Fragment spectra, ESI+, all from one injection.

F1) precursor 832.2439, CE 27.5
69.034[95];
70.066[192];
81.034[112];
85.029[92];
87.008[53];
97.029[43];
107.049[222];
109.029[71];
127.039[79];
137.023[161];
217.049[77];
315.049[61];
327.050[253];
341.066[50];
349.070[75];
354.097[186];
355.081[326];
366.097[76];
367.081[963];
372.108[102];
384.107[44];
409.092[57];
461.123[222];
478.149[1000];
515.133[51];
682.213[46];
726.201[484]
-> Fragments with one fitting formula: 137.023 C7H5O3+, 127.039 C6H7O3+, 109.029 C6H5O2+, 107.049 C7H7O+, 87.008 C3H3O3+, 85.029 C4H5O2+, 81.034 C5H5O+, 69.034 C4H5O+. Formula: undetermined. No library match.

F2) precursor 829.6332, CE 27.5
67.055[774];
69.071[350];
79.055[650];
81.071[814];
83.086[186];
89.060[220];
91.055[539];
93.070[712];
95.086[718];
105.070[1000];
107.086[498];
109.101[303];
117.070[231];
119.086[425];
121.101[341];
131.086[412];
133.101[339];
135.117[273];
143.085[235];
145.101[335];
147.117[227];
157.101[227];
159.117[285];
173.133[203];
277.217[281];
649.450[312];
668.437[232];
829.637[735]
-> Fragments with one fitting formula: 173.133 C13H17+, 159.117 C12H15+, 157.101 C12H13+, 147.117 C11H15+, 135.117 C10H15+, 133.101 C10H13+, 131.086 C10H11+, 121.101 C9H13+, 119.086 C9H11+, 117.070 C9H9+, 109.101 C8H13+, 107.086 C8H11+, 105.070 C8H9+, 95.086 C7H11+, 93.070 C7H9+, 91.055 C7H7+, 89.060 C4H9O2+, 83.086 C6H11+, 81.071 C6H9+, 79.055 C6H7+. Possible markers: 91.055 (benzyl or tropylium), 89.060 (polyethylene glycol unit). Formula: undetermined. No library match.

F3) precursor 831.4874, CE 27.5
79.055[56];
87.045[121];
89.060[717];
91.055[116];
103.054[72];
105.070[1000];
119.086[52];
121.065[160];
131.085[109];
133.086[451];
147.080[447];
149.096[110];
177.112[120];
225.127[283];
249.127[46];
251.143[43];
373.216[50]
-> Fragments with one fitting formula: 133.086 C6H13O3+, 131.085 C10H11+, 121.065 C8H9O+, 119.086 C9H11+, 105.070 C8H9+, 103.054 C8H7+, 91.055 C7H7+, 89.060 C4H9O2+, 87.045 C4H7O2+, 79.055 C6H7+. Possible markers: 133.086 (polyethylene glycol unit), 89.060 (polyethylene glycol unit). Formula: undetermined. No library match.

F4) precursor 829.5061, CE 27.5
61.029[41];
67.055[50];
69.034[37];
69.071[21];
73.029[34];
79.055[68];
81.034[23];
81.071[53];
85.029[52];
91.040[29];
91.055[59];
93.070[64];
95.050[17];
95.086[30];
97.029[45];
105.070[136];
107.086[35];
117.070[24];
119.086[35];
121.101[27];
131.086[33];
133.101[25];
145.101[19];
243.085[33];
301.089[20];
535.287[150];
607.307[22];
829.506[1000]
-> Fragments with one fitting formula: 133.101 C10H13+, 131.086 C10H11+, 121.101 C9H13+, 119.086 C9H11+, 117.070 C9H9+, 107.086 C8H11+, 105.070 C8H9+, 97.029 C5H5O2+, 95.086 C7H11+, 95.050 C6H7O+, 93.070 C7H9+, 91.055 C7H7+, 91.040 C3H7O3+, 85.029 C4H5O2+, 81.071 C6H9+, 81.034 C5H5O+, 79.055 C6H7+, 69.071 C5H9+. Possible markers: 91.055 (benzyl or tropylium). Formula: undetermined. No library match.

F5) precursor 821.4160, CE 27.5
57.034[205] [C3H5O+];
61.029[779] [C2H5O2+];
67.055[277] [C5H7+];
69.034[264] [C4H5O+];
73.029[231] [C3H5O2+];
79.055[215] [C6H7+];
81.034[207] [C5H5O+];
81.071[300] [C6H9+];
85.029[1000] [C4H5O2+];
91.040[572] [C3H7O3+];
91.055[134] [C7H7+];
93.070[228] [C7H9+];
95.086[236] [C7H11+];
97.029[739] [C5H5O2+];
99.044[143] [C5H7O2+];
103.039[105] [C4H7O3+];
105.070[89] [C8H9+];
107.086[127] [C8H11+];
109.029[123] [C6H5O2+];
109.102[105] [C8H13+];
121.101[125] [C9H13+];
127.039[401] [C6H7O3+];
131.086[85] [C10H11+];
145.050[308] [C6H9O4+];
163.060[176] [C6H11O5+];
183.065[85] [C9H11O4+];
261.221[173] [C18H29O+];
335.258[555] [C21H35O3+]
-> Best ion formula, uncertain: C39H65O18+.

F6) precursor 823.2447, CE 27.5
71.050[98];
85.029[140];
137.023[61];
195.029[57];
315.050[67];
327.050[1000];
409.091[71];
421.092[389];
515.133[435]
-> Fragments with one fitting formula: 137.023 C7H5O3+, 85.029 C4H5O2+. Formula: undetermined. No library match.

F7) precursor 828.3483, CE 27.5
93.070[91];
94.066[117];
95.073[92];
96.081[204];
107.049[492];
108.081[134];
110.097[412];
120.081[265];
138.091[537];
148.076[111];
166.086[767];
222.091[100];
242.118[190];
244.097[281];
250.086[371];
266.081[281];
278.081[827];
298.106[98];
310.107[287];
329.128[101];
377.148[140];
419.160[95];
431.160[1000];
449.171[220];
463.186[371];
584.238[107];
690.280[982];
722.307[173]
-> Fragments with one fitting formula: 138.091 C8H12NO+, 120.081 C8H10N+, 110.097 C7H12N+, 108.081 C7H10N+, 107.049 C7H7O+, 96.081 C6H10N+, 94.066 C6H8N+, 93.070 C7H9+. Possible markers: 120.081 (phenylalanine immonium). Formula: undetermined. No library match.

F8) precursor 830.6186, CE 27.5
58.066[76];
67.055[20] [C5H7+];
70.066[38];
72.081[233];
79.055[17] [C6H7+];
81.071[23] [C6H9+];
84.082[16];
86.061[24];
86.097[17];
87.044[41] [C4H7O2+];
88.076[40];
89.060[101] [C4H9O2+];
91.055[17] [C7H7+];
100.076[62];
105.071[19] [C8H9+];
112.076[26];
230.154[48] [C15H20NO+];
264.181[25] [C12H26NO5+];
282.315[133];
308.208[18] [C14H30NO6+];
352.233[17] [C16H34NO7+];
396.259[26] [C18H38NO8+];
430.391[25] [C25H52NO4+];
474.416[46] [C27H56NO5+];
518.440[31];
562.468[34] [C31H64NO7+];
606.495[28] [C33H68NO8+];
830.620[1000] [C42H88NO14+ (precursor)]
-> Best ion formula, uncertain: C42H88NO14+. This spectrum alone may not be enough to confirm it.

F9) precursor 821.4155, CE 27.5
57.034[209] [C3H5O+];
61.029[762] [C2H5O2+];
67.055[291] [C5H7+];
69.034[248] [C4H5O+];
73.029[248] [C3H5O2+];
79.055[200] [C6H7+];
81.034[194] [C5H5O+];
81.071[350] [C6H9+];
85.029[1000] [C4H5O2+];
91.040[583] [C3H7O3+];
91.055[143] [C7H7+];
93.070[222] [C7H9+];
95.086[230] [C7H11+];
97.029[761] [C5H5O2+];
99.045[146] [C5H7O2+];
103.039[155] [C4H7O3+];
105.070[113] [C8H9+];
107.086[134] [C8H11+];
109.029[119] [C6H5O2+];
109.101[113] [C8H13+];
121.101[139] [C9H13+];
127.039[372] [C6H7O3+];
145.050[300] [C6H9O4+];
163.060[179] [C6H11O5+];
183.065[104] [C9H11O4+];
201.076[107] [C9H13O5+];
261.221[201] [C18H29O+];
335.258[500]
-> Best ion formula, uncertain: C39H65O18+.

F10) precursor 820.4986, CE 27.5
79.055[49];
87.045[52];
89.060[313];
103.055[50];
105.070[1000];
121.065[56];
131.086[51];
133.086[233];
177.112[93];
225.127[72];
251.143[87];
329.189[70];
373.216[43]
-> Fragments with one fitting formula: 133.086 C6H13O3+, 131.086 C10H11+, 121.065 C8H9O+, 105.070 C8H9+, 89.060 C4H9O2+, 87.045 C4H7O2+. Possible markers: 133.086 (polyethylene glycol unit), 89.060 (polyethylene glycol unit). Formula: undetermined. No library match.

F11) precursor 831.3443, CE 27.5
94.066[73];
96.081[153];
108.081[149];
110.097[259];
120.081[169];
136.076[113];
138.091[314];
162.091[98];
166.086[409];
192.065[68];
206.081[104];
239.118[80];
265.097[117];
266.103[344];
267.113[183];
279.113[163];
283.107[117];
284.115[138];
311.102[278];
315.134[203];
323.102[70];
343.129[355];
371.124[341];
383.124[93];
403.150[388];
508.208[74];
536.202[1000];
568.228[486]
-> Fragments with one fitting formula: 162.091 C10H12NO+, 138.091 C8H12NO+, 136.076 C8H10NO+, 120.081 C8H10N+, 110.097 C7H12N+, 108.081 C7H10N+, 96.081 C6H10N+, 94.066 C6H8N+. Possible markers: 120.081 (phenylalanine immonium). Formula: undetermined. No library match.

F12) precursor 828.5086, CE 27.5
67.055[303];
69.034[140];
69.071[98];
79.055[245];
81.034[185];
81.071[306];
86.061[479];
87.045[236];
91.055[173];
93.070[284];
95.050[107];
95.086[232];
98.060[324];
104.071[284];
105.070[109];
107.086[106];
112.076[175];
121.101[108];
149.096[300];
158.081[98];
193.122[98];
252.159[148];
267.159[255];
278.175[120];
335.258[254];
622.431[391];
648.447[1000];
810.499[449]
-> Losses from the precursor: H2O to 810.499, C6H12O6 to 648.447. Fragments with one fitting formula: 158.081 C7H12NO3+, 149.096 C10H13O+, 121.101 C9H13+, 112.076 C6H10NO+, 107.086 C8H11+, 105.070 C8H9+, 104.071 C4H10NO2+, 98.060 C5H8NO+, 95.086 C7H11+, 95.050 C6H7O+, 93.070 C7H9+, 91.055 C7H7+, 87.045 C4H7O2+, 86.061 C4H8NO+, 81.071 C6H9+, 81.034 C5H5O+, 79.055 C6H7+. Possible markers: 91.055 (benzyl or tropylium). Formula: undetermined. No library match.

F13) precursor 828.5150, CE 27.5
87.045[220] [C4H7O2+];
89.060[1000] [C4H9O2+ (*CCOCCO)];
131.070[56] [C6H11O3+];
133.086[590] [C6H13O3+ (*CCOCCOCCO)];
175.097[42] [C8H15O4+];
177.112[202] [C8H17O4+ (*CCOCCOCCOCCO)]
-> Likely OCCOCCOCCOCCOCCOCCOCCOCCOCCOCCOCCOCCOCCOCCOCCOCCOCCOCCO (C36H74O19, [M+NH4]+). Class: Organooxygen compounds.
Ranked candidates for C36H74O19 [M+NH4]+: OCCOCCOCCOCCOCCOCCOCCOCCOCCOCCOCCOCCOCCOCCOCCOCCOCCOCCO, p=0.70; not listed, p=0.30

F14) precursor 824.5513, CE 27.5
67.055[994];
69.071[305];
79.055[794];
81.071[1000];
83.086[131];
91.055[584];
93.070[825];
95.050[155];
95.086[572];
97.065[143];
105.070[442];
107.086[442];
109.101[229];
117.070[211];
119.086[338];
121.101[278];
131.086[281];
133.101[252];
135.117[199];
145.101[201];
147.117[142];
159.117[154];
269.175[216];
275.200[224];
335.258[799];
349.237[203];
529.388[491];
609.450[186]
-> Fragments with one fitting formula: 159.117 C12H15+, 147.117 C11H15+, 145.101 C11H13+, 135.117 C10H15+, 133.101 C10H13+, 131.086 C10H11+, 121.101 C9H13+, 119.086 C9H11+, 117.070 C9H9+, 109.101 C8H13+, 107.086 C8H11+, 105.070 C8H9+, 97.065 C6H9O+, 95.086 C7H11+, 95.050 C6H7O+, 93.070 C7H9+, 91.055 C7H7+, 83.086 C6H11+, 81.071 C6H9+, 79.055 C6H7+. Possible markers: 91.055 (benzyl or tropylium). Formula: undetermined. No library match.

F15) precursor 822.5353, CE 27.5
67.055[419] [C5H7+];
69.071[291] [C5H9+];
79.055[330] [C6H7+];
81.070[395] [C6H9+];
83.086[104] [C6H11+];
91.055[218] [C7H7+];
93.070[294] [C7H9+];
95.050[104] [C6H7O+];
95.086[244] [C7H11+];
97.029[118] [C5H5O2+];
97.101[98] [C7H13+];
105.070[210] [C8H9+];
107.086[204] [C8H11+];
109.102[137] [C8H13+];
117.070[106] [C9H9+];
119.086[143] [C9H11+];
121.101[100] [C9H13+];
125.096[71] [C8H13O+];
131.085[125] [C10H11+];
135.117[76] [C10H15+];
145.101[78] [C11H13+];
147.080[71] [C10H11O+];
223.134[132] [C13H19O3+];
273.184[121];
291.195[1000];
335.258[586];
365.232[581];
625.445[497]
-> C45H76NO12+; most likely C45H72O12 as [M+NH4]+. No structure assigned.

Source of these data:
Organism listed for the study: Cucurbita moschata
Instrument: Q Exactive
Project: Reference metabolome of Cucurbita moschata, several tissues, redundant spectra removed
